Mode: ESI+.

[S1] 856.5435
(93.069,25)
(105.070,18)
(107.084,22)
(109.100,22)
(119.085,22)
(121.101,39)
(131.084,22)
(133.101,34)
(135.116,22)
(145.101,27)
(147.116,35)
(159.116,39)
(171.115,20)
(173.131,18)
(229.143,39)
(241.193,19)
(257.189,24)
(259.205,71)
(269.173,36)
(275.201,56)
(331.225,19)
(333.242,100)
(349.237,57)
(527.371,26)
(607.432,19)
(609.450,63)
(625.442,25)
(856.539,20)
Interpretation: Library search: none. No formula scored well. Low-mass fragments fit 159.116 C12H15+, 119.085 C9H11+, 109.100 C8H13+, 107.084 C8H11+, 93.069 C7H9+. tR 572 s.

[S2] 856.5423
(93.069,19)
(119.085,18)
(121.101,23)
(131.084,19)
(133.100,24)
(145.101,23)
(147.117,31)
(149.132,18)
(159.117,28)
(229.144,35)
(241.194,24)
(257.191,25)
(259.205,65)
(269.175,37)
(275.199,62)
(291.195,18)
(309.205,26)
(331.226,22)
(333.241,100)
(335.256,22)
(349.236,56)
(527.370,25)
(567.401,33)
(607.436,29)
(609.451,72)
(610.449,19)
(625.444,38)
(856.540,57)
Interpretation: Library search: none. No formula scored well. Low-mass fragments fit 131.084 C10H11+, 119.085 C9H11+, 93.069 C7H9+. tR 562 s.

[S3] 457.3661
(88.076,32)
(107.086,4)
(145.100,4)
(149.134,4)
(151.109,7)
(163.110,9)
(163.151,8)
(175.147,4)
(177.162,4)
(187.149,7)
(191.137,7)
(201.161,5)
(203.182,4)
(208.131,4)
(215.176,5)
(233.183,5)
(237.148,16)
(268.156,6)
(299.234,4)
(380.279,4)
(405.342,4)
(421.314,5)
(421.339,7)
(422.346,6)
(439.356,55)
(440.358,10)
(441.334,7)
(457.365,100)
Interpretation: The ion is C30H49O3+. tR 565 s.

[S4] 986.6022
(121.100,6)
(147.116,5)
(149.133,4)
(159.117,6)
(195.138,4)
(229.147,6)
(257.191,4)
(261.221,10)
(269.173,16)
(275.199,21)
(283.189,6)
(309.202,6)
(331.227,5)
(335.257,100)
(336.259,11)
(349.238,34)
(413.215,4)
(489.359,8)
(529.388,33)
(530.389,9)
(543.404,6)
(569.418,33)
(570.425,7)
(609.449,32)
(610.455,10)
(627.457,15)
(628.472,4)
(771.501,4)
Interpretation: Best ion formula, uncertain: C51H88NO17+. (p = 0.64). tR 570 s.

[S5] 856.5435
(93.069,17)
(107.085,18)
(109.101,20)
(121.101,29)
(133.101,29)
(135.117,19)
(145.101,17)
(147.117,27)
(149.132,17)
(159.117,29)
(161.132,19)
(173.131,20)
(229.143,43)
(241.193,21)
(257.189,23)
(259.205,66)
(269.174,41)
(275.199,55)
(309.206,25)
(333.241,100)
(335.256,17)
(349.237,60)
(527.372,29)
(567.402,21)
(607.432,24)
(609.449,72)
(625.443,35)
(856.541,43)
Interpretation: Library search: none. No formula scored well. Low-mass fragments fit 173.131 C13H17+, 109.101 C8H13+, 107.085 C8H11+, 93.069 C7H9+. tR 570 s.

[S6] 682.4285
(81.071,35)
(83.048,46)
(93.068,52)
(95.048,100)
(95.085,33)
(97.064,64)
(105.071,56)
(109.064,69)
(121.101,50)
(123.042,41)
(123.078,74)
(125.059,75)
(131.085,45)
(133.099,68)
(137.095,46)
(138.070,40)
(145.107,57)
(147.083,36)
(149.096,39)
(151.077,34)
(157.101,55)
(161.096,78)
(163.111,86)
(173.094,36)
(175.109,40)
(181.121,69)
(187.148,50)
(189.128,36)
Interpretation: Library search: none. No formula scored well. Low-mass fragments fit 163.111 C11H15O+, 145.107 C5H13N4O+, 137.095 C9H13O+, 125.059 C7H9O2+, 95.085 C7H11+. tR 572 s.

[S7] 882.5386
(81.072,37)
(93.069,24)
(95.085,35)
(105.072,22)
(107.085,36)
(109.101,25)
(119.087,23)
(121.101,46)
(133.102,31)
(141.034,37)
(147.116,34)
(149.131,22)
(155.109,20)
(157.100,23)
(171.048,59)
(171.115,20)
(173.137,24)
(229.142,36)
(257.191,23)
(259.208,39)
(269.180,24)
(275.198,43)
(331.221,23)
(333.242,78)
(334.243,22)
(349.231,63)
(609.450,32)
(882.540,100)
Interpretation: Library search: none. No formula scored well. Low-mass fragments fit 157.100 C12H13+, 109.101 C8H13+, 107.085 C8H11+, 95.085 C7H11+, 93.069 C7H9+. tR 574 s.

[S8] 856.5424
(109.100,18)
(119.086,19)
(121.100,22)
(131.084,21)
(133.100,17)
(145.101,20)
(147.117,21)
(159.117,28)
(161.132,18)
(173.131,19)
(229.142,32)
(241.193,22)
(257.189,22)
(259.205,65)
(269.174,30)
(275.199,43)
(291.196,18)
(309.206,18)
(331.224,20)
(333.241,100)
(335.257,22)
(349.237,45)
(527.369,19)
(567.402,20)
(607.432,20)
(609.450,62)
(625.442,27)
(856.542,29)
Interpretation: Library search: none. No formula scored well. Low-mass fragments fit 173.131 C13H17+, 145.101 C11H13+, 131.084 C10H11+, 109.100 C8H13+. tR 564 s.

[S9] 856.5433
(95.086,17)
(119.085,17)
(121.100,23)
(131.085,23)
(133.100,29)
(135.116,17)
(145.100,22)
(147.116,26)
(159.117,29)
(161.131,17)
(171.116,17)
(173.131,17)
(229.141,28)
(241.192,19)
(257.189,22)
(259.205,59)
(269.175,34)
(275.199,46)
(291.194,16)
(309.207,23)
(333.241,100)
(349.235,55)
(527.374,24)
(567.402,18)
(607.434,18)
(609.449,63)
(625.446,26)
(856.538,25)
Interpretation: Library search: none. No formula scored well. Low-mass fragments fit 173.131 C13H17+, 171.116 C13H15+, 145.100 C11H13+, 131.085 C10H11+, 119.085 C9H11+. tR 565 s.

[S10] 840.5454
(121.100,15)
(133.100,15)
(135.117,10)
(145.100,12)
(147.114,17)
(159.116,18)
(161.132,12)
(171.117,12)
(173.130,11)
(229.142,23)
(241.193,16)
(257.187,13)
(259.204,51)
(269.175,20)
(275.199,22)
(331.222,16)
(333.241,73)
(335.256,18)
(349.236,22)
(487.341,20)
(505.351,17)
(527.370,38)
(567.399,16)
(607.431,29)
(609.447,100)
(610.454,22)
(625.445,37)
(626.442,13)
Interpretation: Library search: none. No formula scored well. Low-mass fragments fit 159.116 C12H15+, 145.100 C11H13+. tR 568 s.

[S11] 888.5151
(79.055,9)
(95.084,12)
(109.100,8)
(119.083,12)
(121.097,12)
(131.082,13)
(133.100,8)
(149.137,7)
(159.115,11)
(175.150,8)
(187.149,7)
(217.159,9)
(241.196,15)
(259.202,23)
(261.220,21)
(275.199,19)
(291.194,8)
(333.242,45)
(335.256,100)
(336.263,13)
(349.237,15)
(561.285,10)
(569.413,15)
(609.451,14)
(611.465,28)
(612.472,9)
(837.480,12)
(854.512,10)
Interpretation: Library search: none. No formula scored well. Low-mass fragments fit 159.115 C12H15+, 109.100 C8H13+. tR 572 s.

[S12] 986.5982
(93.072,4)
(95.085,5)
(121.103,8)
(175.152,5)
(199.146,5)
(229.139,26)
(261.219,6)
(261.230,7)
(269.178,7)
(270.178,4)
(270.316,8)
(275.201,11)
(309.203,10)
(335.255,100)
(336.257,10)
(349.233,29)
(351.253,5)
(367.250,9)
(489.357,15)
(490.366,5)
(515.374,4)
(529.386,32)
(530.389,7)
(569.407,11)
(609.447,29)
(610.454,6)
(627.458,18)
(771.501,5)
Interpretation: Best ion formula, uncertain: C51H88NO17+. (p = 0.64). tR 564 s.

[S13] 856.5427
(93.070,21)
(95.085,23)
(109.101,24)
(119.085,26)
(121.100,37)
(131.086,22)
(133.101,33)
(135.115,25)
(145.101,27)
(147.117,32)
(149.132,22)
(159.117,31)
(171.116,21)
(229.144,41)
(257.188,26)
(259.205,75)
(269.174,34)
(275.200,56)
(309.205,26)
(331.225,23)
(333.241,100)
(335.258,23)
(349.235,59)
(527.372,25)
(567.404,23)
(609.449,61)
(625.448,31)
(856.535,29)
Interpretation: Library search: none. No formula scored well. Low-mass fragments fit 145.101 C11H13+, 119.085 C9H11+, 109.101 C8H13+, 95.085 C7H11+, 93.070 C7H9+. tR 564 s.

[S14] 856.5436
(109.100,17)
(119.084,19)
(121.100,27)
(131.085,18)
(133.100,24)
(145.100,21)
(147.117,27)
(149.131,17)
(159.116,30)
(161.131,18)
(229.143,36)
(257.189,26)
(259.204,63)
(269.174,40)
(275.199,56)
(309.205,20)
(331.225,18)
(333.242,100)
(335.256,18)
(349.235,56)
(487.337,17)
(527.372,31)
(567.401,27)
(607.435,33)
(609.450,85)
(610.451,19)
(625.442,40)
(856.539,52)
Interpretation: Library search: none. No formula scored well. Low-mass fragments fit 159.116 C12H15+, 145.100 C11H13+, 131.085 C10H11+, 119.084 C9H11+, 109.100 C8H13+. tR 568 s.

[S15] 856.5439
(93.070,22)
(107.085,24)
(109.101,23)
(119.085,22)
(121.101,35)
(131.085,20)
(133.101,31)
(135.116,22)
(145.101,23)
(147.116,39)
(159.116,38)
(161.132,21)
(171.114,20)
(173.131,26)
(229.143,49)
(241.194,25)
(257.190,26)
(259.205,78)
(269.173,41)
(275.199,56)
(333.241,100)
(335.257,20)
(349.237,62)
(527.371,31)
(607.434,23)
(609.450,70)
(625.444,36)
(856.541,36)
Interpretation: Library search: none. No formula scored well. Low-mass fragments fit 173.131 C13H17+, 159.116 C12H15+, 119.085 C9H11+, 109.101 C8H13+, 107.085 C8H11+. tR 571 s.

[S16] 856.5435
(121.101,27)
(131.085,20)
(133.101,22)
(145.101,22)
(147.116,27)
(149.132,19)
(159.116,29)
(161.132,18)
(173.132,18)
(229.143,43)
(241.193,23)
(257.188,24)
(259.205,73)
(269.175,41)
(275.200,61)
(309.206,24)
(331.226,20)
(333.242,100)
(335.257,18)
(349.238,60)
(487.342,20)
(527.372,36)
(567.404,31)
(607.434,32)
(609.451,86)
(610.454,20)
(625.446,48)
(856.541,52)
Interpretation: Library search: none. No formula scored well. Low-mass fragments fit 173.132 C13H17+, 159.116 C12H15+, 131.085 C10H11+. tR 570 s.

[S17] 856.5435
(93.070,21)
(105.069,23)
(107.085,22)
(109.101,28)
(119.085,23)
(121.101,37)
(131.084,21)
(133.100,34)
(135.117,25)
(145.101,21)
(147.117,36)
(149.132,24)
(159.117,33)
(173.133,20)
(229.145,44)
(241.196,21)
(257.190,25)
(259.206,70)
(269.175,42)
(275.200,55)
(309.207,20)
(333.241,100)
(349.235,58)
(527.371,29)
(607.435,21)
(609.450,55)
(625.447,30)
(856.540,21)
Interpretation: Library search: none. No formula scored well. Low-mass fragments fit 119.085 C9H11+, 109.101 C8H13+, 107.085 C8H11+, 105.069 C8H9+, 93.070 C7H9+. tR 571 s.

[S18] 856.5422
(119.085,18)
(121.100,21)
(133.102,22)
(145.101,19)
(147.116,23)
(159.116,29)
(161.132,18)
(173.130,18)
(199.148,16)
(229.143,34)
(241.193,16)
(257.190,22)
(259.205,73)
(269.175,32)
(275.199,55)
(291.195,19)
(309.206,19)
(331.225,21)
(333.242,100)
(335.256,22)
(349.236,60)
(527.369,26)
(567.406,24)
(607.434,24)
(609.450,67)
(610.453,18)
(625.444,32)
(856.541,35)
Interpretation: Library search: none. No formula scored well. Low-mass fragments fit 159.116 C12H15+, 119.085 C9H11+. tR 563 s.

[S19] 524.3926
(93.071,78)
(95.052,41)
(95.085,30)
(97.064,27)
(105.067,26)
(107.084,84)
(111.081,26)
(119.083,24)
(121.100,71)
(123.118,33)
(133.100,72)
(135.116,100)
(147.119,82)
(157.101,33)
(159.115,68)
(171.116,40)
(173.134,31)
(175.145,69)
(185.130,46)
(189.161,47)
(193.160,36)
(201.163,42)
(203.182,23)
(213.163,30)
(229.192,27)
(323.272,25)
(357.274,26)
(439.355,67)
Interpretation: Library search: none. No formula scored well. Low-mass fragments fit 171.116 C13H15+, 95.085 C7H11+. tR 570 s.

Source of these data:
Organism: Euphorbia lagascae
MS platform: maXis
Preparation in this study: Frozen whole plants ground, extracted with ethyl acetate then acetonitrile under sonication, redissolved at 10 mg/ml in methanol/acetonitrile 3:7 with ammonium formate; qTOF maXis II, ESI positive, reverse phase C18.
Method: LC-MS/MS reverse phase C18, ESI positive, qTOF maXis II
Material: whole plant, pooled specimens
Setting: botanical garden greenhouse
Extract: ethyl acetate then acetonitrile
Project: Metabolomic profiles of 43 Euphorbia species
Accession: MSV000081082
